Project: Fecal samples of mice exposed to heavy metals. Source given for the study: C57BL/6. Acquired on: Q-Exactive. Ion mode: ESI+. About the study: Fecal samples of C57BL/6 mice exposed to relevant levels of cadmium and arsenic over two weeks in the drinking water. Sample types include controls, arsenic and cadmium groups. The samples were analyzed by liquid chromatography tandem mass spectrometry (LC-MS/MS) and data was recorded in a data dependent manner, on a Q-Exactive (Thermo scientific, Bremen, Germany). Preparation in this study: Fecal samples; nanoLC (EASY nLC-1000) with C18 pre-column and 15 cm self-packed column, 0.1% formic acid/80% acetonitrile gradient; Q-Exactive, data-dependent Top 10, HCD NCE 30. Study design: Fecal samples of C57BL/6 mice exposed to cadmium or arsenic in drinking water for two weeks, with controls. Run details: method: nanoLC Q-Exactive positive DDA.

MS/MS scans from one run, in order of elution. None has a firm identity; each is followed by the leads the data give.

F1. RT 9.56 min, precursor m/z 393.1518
393.1519 32 C16H21N6O6+ (precursor)
375.1408 10
361.1253 35
343.1150 27
333.1305 23
315.1199 17
311.0887 16
301.1119 23
300.1087 937 C11H16N4O6+•
283.0936 10
272.1143 56
268.0829 59
258.0985 54
246.0984 68
240.0876 223 C11H14NO5+ (C5H7N5O lost)
234.1239 10
230.1035 86
217.0925 19
216.0873 999 C9H14NO5+ (C7H7N5O lost)
204.0881 95
200.1396 25
172.0606 20
140.0342 15
130.0500 17
120.0809 20
86.0969 24
Annotation: [M+H]+ of C16H20N6O6; best candidate, uncertain: COC(=O)NC(C(=O)OC)C(O)Cc1c(C)nc2n(C)c3nc[nH]c3c(=O)n12.
Chance of each structure for C16H20N6O6 [M+H]+: 67% COC(=O)NC(C(=O)OC)C(O)Cc1c(C)nc2n(C)c3nc[nH]c3c(=O)n12; 3% COC(=O)NC(CC(O)c1c(C)nc2n(C)c3nc[nH]c3c(=O)n12)C(=O)OC (in silico); 30% not listed

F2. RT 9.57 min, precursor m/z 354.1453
354.1454 181 C19H20N3O4+ (precursor)
310.1553 342 C18H20N3O2+ (CO2 lost)
293.1282 384 C18H17N2O2+ (CH3NO2 lost)
292.1447 406 C18H18N3O+ (CH2O3 lost)
282.1320 49
281.1286 906 C17H17N2O2+ (C2H3NO2 lost)
280.1207 84
275.1182 480 C18H15N2O+ (CH5NO3 lost)
267.1132 267 C16H15N2O2+ (C3H5NO2 lost)
263.1183 95 C17H15N2O+ (C2H5NO3 lost)
249.1023 184 C16H13N2O+ (C3H7NO3 lost)
237.0868 50 C11H13N2O4+ (C8H7N lost)
225.0870 847 C10H13N2O4+ (C9H7N lost)
207.0767 220 C10H11N2O3+ (C9H9NO lost)
205.0976 55 C11H13N2O2+ (C8H7NO2 lost)
188.0709 101 C11H10NO2+ (C8H10N2O2 lost)
181.0974 159 C9H13N2O2+ (C10H7NO2 lost)
163.0867 209 C9H11N2O+ (C10H9NO3 lost)
159.0918 197 C10H11N2+ (C9H9NO4 lost)
154.0865 45 C8H12NO2+
152.0706 724 C8H10NO2+
150.0551 999 C8H8NO2+
136.0758 45 C8H10NO+
130.0653 424 C9H8N+
116.0709 44 C5H10NO2+
86.0970 62 C5H12N+
84.0814 67 C5H10N+
70.0659 76 C4H8N+
Annotation: C19H20N3O4+; most likely C19H19N3O4 as [M+H]+. No structure assigned.
Chance of each structure for C19H19N3O4 [M+H]+: 46% Cc1ncc(CO)c(C2NC(C(=O)O)Cc3c2[nH]c2ccccc32)c1O; 9% Cc1ncc(CO)c(C=NC(Cc2c[nH]c3ccccc23)C(=O)O)c1O; 3% O=C(O)C1=CC(=CC=NC(Cc2c[nH]c3ccccc23)C(=O)O)CCN1; 42% not listed

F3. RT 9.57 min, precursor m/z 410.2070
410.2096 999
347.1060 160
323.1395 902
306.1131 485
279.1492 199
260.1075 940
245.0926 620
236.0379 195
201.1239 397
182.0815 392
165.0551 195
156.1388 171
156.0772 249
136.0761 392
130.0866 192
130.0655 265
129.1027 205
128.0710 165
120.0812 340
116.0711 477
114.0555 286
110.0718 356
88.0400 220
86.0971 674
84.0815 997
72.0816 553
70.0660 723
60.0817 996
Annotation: Ranked ion formulas (unconfirmed): C23H28N3O4+, score 0.22. By mass alone: 156.0772 C6H10N3O2+, 130.0655 C9H8N+, 120.0812 C8H10N+, 116.0711 C5H10NO2+, 114.0555 C5H8NO2+, 88.0400 C3H6NO2+, 86.0971 C5H12N+, 84.0815 C5H10N+, 72.0816 C4H10N+, 70.0660 C4H8N+, 60.0817 C3H10N+.

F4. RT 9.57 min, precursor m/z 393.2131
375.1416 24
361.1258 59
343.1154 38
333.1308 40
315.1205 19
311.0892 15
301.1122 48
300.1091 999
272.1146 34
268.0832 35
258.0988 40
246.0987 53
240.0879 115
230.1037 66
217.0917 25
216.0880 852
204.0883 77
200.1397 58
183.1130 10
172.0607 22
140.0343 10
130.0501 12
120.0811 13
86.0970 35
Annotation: Composition C19H29N4O5+; not identified further. A better scan would help confirm this.

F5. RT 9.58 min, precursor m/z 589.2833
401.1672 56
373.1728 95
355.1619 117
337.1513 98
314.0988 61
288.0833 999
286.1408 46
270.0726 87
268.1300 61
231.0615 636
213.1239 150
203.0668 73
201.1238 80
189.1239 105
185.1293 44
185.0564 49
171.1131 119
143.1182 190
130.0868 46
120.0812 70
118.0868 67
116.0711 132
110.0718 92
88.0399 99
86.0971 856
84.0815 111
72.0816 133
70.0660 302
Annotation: By mass alone: 120.0812 C8H10N+, 118.0868 C5H12NO2+, 116.0711 C5H10NO2+, 88.0399 C3H6NO2+, 86.0971 C5H12N+, 84.0815 C5H10N+, 72.0816 C4H10N+, 70.0660 C4H8N+.

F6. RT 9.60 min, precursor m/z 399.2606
230.1582 14
229.1548 974 C11H21N2O3+ (C8H14N2O2 lost)
213.1238 30
183.1496 64 C10H19N2O+
171.1132 37
170.0601 13
159.0919 15
156.0770 11
143.1182 214 C7H15N2O+
132.1023 13
130.0864 17
130.0655 28
129.1027 10
128.0712 10
120.0812 12
116.0711 63 C5H10NO2+
115.0870 42 C5H11N2O+
114.0666 10
110.0718 32
98.0607 23
86.0971 205 C5H12N+
84.0815 61 C5H10N+
84.0451 11
72.0816 46 C4H10N+
70.0659 999 C4H8N+
Annotation: Tentatively CCC(C)C(NC(=O)C1CCCN1C(=O)C(NC(=O)C(C)N)C(C)C)C(=O)O or a related isomer (C19H34N4O5, [M+H]+).
Chance of each structure for C19H34N4O5 [M+H]+: 36% CCC(C)C(NC(=O)C1CCCN1C(=O)C(NC(=O)C(C)N)C(C)C)C(=O)O; 3% CC(C)CC(NC(=O)C1CCCN1C(=O)C(NC(=O)C(C)N)C(C)C)C(=O)O (in silico); 61% not listed

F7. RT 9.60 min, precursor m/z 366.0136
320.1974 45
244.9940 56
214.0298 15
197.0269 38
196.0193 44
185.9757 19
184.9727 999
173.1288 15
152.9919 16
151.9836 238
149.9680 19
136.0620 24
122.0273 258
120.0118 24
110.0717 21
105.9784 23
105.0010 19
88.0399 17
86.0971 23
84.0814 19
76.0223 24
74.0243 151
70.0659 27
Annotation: Ranked ion formulas (unconfirmed): C15H13ClN3O2S2+, score 0.77. Assuming C15H13ClN3O2S2+: assigned ions: 244.9940 C12H6ClN2S+, 184.9727 C7H5O2S2+, 151.9836 C3H6NO2S2+, 122.0273 C3H8NO2S+, 74.0243 C2H4NO2+.

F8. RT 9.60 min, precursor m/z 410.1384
410.1387 41 C18H24N3O6S+ (precursor)
392.1285 56 C18H22N3O5S+ (H2O lost)
375.1011 14
374.1178 28
347.1066 186 C17H19N2O4S+ (CH5NO2 lost)
346.1223 15
282.0432 25
281.0597 36
265.0645 22
264.0331 27
238.0535 67 C11H12NO3S+ (C7H12N2O3 lost)
236.0377 391 C11H10NO3S+ (C7H14N2O3 lost)
190.0323 13
130.0865 14
129.1026 41 C6H13N2O+
128.0709 102 C6H10NO2+
120.0812 13
116.0711 14
110.0718 13
101.1079 80 C5H13N2+
86.0971 31
85.0846 13
85.0654 20
84.0814 999 C5H10N+
82.0659 14
72.0816 19
70.0659 34
56.0504 14
Annotation: C18H24N3O6S+; most likely C18H23N3O6S as [M+H]+. No structure assigned.

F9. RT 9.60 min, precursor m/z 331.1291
331.1288 60 C17H19N2O5+ (precursor)
313.2568 46
313.1194 41 C17H17N2O4+ (H2O lost)
312.2540 80
294.2439 43
270.1133 72 C16H16NO3+ (CH3NO2 lost)
250.1441 63
204.0661 66 C11H10NO3+ (C6H9NO2 lost)
201.0874 36
192.0660 99 C10H10NO3+ (C7H9NO2 lost)
190.0503 999 C10H8NO3+ (C7H11NO2 lost)
174.0556 37
172.1337 34
148.0760 101 C9H10NO+ (C8H9NO4 lost)
146.0604 242 C9H8NO+ (C8H11NO4 lost)
141.0796 31
140.0709 642 C7H10NO2+ (C10H9NO3 lost)
136.0621 72
132.0660 53 C5H10NO3+ (C12H9NO2 lost)
130.0865 37
128.0711 52 C6H10NO2+
122.0605 250 C7H8NO+
116.0712 77 C5H10NO2+
110.0719 76
86.0971 184 C5H12N+
84.0815 288 C5H10N+
72.0816 72 C4H10N+
70.0660 141 C4H8N+
Annotation: Tentative composition C17H19N2O5+.

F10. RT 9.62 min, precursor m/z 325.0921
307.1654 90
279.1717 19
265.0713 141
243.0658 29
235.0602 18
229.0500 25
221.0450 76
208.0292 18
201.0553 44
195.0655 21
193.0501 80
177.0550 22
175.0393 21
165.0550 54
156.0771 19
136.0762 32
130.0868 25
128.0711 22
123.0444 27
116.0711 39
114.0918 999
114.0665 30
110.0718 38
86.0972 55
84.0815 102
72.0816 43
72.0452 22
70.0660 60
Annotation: Mass differences fit C2H4O2 to 265.0713. By mass alone: 114.0918 C6H12NO+, 86.0972 C5H12N+, 84.0815 C5H10N+, 70.0660 C4H8N+.

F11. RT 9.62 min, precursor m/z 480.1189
480.1203 16 C19H22N5O8S+ (precursor)
349.0793 36
348.0763 999
331.0687 14
330.0661 372
288.0559 33
188.1482 10
187.1447 10
176.0572 12
168.0341 282
167.0262 11
164.0935 41 C7H10N5+
156.0770 20
136.0760 15
130.0867 14
129.1026 10
120.0812 31
116.0711 41 C5H10NO2+
114.0667 10
112.0510 29
110.0718 31
97.0290 20
86.0971 62 C5H12N+
84.0815 41 C5H10N+
72.0816 34
70.0660 56 C4H8N+
Annotation: Tentative composition C19H22N5O8S+.

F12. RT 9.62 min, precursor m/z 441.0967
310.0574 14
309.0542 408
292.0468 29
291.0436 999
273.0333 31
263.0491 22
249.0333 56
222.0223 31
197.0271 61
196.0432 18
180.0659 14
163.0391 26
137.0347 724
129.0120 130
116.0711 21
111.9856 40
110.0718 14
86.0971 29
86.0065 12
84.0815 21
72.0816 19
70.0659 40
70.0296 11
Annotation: Ranked ion formulas (unconfirmed): C18H21N2O9S+, score 0.54. If right, neutral C18H20N2O9S, [M+H]+. Assuming C18H21N2O9S+: fragment formulas: 309.0542 C13H13N2O5S+, 291.0436 C13H11N2O4S+, 249.0333 C11H9N2O3S+, 197.0271 C9H9O3S+, 137.0347 C6H5N2O2+, 129.0120 C4H5N2OS+, 70.0659 C4H8N+. Mass differences fit C5H8O4 to 309.0542.

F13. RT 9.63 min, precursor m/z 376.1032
376.1032 21 C18H18NO8+ (precursor)
358.0927 64 C18H16NO7+ (H2O lost)
340.0821 40
330.0955 27
314.1029 29
312.0854 32
296.0923 43 C17H14NO4+ (CH4O4 lost)
279.1709 116
263.1401 34
261.1241 22
245.1289 81
233.1652 38
229.1551 59
219.0655 40
217.1341 534
215.1185 28
183.1497 74
172.1159 25
132.1023 22
130.0865 19
120.0811 303 C8H10N+
116.0710 59 C5H10NO2+
114.0666 33
110.0718 25
86.0971 133
84.0815 84 C5H10N+
72.0815 26
70.0659 999 C4H8N+
Annotation: Composition C18H18NO8+; not identified further. A better scan would help confirm this.

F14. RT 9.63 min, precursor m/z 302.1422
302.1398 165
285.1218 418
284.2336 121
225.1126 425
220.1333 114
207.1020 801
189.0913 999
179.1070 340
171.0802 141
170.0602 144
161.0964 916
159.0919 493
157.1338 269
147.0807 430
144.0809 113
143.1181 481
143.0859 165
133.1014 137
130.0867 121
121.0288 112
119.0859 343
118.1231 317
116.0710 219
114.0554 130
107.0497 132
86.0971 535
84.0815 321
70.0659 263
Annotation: Ranked ion formulas (unconfirmed): C14H24NO4S+, score 0.38. By mass alone: 159.0919 C10H11N2+, 144.0809 C10H10N+, 143.0859 C11H11+, 133.1014 C10H13+, 119.0859 C9H11+, 118.1231 C6H16NO+, 116.0710 C5H10NO2+, 114.0554 C5H8NO2+, 107.0497 C7H7O+, 86.0971 C5H12N+, 84.0815 C5H10N+, 70.0659 C4H8N+.

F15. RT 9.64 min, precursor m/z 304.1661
287.0674 21
258.1706 44
240.1597 15
215.0820 34
205.0975 244 C11H13N2O2+ (C5H9NO lost)
199.0506 26
190.0502 105 C10H8NO3+ (C6H14N2 lost)
189.0647 16
188.0708 341 C11H10NO2+ (C5H12N2O lost)
172.0395 154 C10H6NO2+ (C6H16N2O lost)
159.0919 10
146.0603 12
144.0446 15
127.0868 20
118.0819 10
118.0502 999 C4H8NO3+ (C12H14N2 lost)
116.0710 12
110.0718 13
100.0398 13
86.0970 16
84.0814 32
72.0815 285 C4H10N+
72.0452 139 C3H6NO+
70.0659 18
55.0551 17
Annotation: Likely Val-trp, CC(C)C(N)C(=O)NC(Cc1c[nH]c2ccccc12)C(=O)O or a close isomer (C16H21N3O3, [M+H]+).
Chance of each structure for C16H21N3O3 [M+H]+: 85% Val-trp, CC(C)C(N)C(=O)NC(Cc1c[nH]c2ccccc12)C(=O)O; 15% not listed

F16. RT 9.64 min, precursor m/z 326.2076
326.2068 890 C16H28N3O4+ (precursor)
308.1971 147 C16H26N3O3+ (H2O lost)
282.2186 50 C15H28N3O2+ (CO2 lost)
280.1673 51 C14H22N3O3+ (C2H6O lost)
263.1760 999 C15H23N2O2+ (CH5NO2 lost)
209.0807 67
208.0293 97
195.0655 113 C10H11O4+ (C6H17N3 lost)
165.0549 52 C9H9O3+ (C7H19N3O lost)
156.0769 47 C6H10N3O2+ (C10H18O2 lost)
152.0710 43 C8H10NO2+ (C8H18N2O2 lost)
148.1124 544 C10H14N+ (C6H14N2O4 lost)
144.1023 79 C7H14NO2+ (C9H14N2O2 lost)
134.0968 64 C9H12N+ (C7H16N2O4 lost)
133.0863 233
132.1023 53 C6H14NO2+ (C10H14N2O2 lost)
130.0866 136 C6H12NO2+ (C10H16N2O2 lost)
126.0917 47 C7H12NO+
116.0711 84 C5H10NO2+
114.0917 58 C6H12NO+
114.0667 65 C4H8N3O+
110.0718 76 C5H8N3+
98.9848 46
89.0604 443
86.0971 156 C5H12N+
84.0815 400 C5H10N+
72.0817 61 C4H10N+
70.0660 174 C4H8N+
Annotation: Tentative composition C16H28N3O4+. A better scan would help confirm this.

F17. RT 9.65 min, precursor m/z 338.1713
320.1873 161
302.1759 236
292.1655 35
241.1187 102 C11H17N2O4+ (C5H7NO lost)
240.1501 33
223.1082 41 C11H15N2O3+ (C5H9NO2 lost)
208.0968 36
198.1129 36
195.1135 51 C10H15N2O2+ (C6H9NO3 lost)
173.1289 39
173.0925 229 C7H13N2O3+ (C9H11NO2 lost)
166.0865 999 C9H12NO2+ (C7H12N2O3 lost)
156.0769 41 C6H10N3O2+ (C10H14O3 lost)
149.0601 32
147.1131 45 C6H15N2O2+ (C10H9NO3 lost)
134.0967 938 C9H12N+
130.0866 78 C6H12NO2+
129.1025 37
128.0710 47 C6H10NO2+
127.0870 160 C6H11N2O+
120.0811 828 C8H10N+
116.0710 184 C5H10NO2+
114.0667 66 C4H8N3O+
110.0718 70 C5H8N3+
86.0971 114 C5H12N+
84.0815 352 C5H10N+
72.0816 43 C4H10N+
70.0660 126 C4H8N+
Annotation: C16H24N3O5+; most likely C16H23N3O5 as [M+H]+. No structure assigned.

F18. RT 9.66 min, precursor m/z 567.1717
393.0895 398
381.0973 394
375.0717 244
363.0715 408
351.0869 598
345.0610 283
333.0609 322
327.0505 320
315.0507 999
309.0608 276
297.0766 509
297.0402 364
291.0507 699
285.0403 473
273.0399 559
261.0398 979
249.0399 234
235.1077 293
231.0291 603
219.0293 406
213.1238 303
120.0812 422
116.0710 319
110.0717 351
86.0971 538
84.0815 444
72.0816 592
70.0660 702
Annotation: By mass alone: 120.0812 C8H10N+, 116.0710 C5H10NO2+, 110.0717 C5H8N3+, 86.0971 C5H12N+, 84.0815 C5H10N+, 72.0816 C4H10N+, 70.0660 C4H8N+.

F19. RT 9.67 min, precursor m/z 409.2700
391.2622 210 C22H35N2O4+ (H2O lost)
373.2494 285 C22H33N2O3+ (2 H2O lost)
356.2217 121 C22H30NO3+ (2 H2O + NH3 lost)
355.2389 345 C22H31N2O2+ (3 H2O lost)
347.1066 136
326.2120 263 C21H28NO2+ (CH9NO3 lost)
269.1541 407
251.1433 217
241.1590 221
236.0378 138
223.1484 143 C17H19+ (C5H18N2O5 lost)
156.0769 98
147.1151 91
136.0760 218 C8H10NO+
133.1013 115 C10H13+
130.0865 128 C6H12NO2+
129.1026 111 C6H13N2O+
128.0708 116 C6H10NO2+
120.0811 246 C8H10N+
116.0710 292 C5H10NO2+
114.0666 91
110.0717 157
88.0763 149 C4H10NO+
87.0923 281 C4H11N2+
86.0971 427 C5H12N+
84.0814 801 C5H10N+
72.0816 299 C4H10N+
70.0659 999 C4H8N+
Annotation: Tentative composition C22H37N2O5+. This ion alone may not settle the call.
